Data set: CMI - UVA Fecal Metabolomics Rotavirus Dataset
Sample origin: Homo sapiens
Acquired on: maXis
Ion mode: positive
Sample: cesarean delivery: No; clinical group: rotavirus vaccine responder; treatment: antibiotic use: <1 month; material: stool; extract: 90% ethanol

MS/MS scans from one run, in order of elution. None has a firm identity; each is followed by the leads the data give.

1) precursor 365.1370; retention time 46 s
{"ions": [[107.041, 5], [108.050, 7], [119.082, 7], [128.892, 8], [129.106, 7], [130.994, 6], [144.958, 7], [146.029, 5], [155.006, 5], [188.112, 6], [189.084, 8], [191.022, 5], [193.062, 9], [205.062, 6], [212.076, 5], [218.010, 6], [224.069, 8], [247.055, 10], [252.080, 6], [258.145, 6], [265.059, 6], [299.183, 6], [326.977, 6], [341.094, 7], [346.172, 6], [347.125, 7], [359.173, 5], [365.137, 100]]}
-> Tentative composition C20H22NaO5+. A better scan would help confirm this.

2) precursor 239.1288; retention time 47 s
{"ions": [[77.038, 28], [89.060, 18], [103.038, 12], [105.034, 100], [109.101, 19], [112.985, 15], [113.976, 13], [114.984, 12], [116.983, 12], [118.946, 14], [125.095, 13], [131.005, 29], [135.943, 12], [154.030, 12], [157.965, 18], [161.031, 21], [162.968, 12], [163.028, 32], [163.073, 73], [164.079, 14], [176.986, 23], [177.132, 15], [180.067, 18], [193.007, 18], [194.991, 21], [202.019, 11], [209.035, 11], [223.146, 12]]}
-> Likely formula C13H18O4 ([M+H]+, ion C13H19O4+). Much of the strong signal is not assigned to this ion.

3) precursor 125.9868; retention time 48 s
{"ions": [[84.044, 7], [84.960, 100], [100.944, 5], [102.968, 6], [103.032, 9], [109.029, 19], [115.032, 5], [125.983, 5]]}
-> Probably not a sample metabolite as such: calcium adduct ion, CaC3H4NO2+.

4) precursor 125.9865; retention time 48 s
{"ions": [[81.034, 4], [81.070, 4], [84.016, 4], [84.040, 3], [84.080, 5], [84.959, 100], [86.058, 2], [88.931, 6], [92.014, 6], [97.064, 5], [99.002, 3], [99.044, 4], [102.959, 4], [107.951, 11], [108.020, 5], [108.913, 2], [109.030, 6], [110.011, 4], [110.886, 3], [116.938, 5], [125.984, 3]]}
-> Likely inorganic or metal-containing ion.

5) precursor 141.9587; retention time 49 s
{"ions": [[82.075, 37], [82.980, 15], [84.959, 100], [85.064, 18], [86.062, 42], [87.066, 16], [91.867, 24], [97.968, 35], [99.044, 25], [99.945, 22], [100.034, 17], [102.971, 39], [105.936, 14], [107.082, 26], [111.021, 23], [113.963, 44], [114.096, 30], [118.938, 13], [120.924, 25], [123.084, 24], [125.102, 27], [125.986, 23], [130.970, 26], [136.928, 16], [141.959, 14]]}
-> Losses from the precursor: CO to 113.963, CO2 to 97.968.

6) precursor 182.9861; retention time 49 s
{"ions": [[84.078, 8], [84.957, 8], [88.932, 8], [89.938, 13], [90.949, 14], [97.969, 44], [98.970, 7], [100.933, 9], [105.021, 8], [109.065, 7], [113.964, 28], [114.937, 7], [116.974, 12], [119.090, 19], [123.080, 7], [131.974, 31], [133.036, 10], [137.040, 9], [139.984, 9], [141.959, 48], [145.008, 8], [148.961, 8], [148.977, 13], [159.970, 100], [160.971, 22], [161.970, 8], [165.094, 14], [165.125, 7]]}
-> Likely inorganic or metal-containing ion.

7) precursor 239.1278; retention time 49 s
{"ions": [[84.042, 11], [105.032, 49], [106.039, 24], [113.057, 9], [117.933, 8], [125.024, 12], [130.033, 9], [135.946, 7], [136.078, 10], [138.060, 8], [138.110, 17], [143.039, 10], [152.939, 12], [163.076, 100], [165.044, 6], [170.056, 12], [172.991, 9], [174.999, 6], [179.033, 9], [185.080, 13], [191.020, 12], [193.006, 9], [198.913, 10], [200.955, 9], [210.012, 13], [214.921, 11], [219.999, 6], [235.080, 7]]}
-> The ion is C13H19O4+. A better scan would help confirm this.

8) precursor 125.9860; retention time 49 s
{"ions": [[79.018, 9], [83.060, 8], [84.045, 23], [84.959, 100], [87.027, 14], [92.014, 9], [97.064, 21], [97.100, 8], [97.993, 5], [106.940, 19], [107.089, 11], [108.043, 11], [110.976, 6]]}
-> Likely inorganic or metal-containing ion. A better scan would help confirm this.

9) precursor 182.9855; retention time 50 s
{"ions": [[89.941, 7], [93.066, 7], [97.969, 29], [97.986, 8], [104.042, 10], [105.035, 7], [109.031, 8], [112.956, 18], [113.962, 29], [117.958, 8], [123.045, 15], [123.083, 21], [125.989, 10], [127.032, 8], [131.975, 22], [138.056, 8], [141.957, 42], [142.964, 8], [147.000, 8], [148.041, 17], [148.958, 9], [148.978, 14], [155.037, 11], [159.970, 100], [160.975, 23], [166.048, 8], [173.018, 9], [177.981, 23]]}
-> Likely inorganic or metal-containing ion. A better scan would help confirm this.

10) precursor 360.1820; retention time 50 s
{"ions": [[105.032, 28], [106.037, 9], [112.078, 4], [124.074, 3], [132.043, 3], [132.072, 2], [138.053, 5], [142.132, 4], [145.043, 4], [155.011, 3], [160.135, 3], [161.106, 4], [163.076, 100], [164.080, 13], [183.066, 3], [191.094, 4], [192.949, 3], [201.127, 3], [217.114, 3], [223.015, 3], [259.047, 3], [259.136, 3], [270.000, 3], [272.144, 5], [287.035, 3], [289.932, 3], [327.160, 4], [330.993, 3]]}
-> The ion is C20H26NO5+. A better scan would help confirm this.
Assigned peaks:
  m/z 163.076 C10H11O2+ (C10H15NO3 lost)

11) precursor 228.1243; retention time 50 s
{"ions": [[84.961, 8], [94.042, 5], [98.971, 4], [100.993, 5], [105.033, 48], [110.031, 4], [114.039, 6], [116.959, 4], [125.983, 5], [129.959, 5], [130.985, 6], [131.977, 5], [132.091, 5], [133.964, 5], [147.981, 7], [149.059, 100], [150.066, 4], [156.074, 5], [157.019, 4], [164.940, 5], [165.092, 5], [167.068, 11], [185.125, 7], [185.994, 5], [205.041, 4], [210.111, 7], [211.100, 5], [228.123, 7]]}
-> The ion is C11H18NO4+. A better scan would help confirm this.

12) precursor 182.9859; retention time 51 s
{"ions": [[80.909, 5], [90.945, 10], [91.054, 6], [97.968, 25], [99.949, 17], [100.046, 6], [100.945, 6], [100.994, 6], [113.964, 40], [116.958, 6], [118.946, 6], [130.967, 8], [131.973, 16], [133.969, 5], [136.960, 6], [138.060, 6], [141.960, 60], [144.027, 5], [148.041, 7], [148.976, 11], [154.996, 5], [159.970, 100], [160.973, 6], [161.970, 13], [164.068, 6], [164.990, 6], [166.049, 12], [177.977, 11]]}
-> Likely inorganic or metal-containing ion.

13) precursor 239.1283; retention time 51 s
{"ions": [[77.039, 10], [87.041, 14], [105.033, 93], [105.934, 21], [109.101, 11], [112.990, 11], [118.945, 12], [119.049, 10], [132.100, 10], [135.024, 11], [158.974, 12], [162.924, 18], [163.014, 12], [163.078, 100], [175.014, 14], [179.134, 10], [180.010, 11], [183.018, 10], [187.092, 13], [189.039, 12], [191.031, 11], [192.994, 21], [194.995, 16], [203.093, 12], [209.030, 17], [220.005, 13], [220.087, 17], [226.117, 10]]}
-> Tentative composition C13H19O4+. Much of the strong signal is not assigned to this ion.

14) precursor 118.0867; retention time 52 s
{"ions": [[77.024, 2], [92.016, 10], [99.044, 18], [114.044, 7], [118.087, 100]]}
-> Tentative composition C5H12NO2+.

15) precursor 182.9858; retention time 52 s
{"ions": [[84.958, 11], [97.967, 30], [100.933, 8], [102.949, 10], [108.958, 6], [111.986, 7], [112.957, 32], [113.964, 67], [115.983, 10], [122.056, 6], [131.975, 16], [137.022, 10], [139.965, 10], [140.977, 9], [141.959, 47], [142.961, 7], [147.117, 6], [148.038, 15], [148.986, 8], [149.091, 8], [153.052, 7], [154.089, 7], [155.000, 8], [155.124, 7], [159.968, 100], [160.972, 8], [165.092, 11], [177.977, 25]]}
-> Likely inorganic or metal-containing ion.
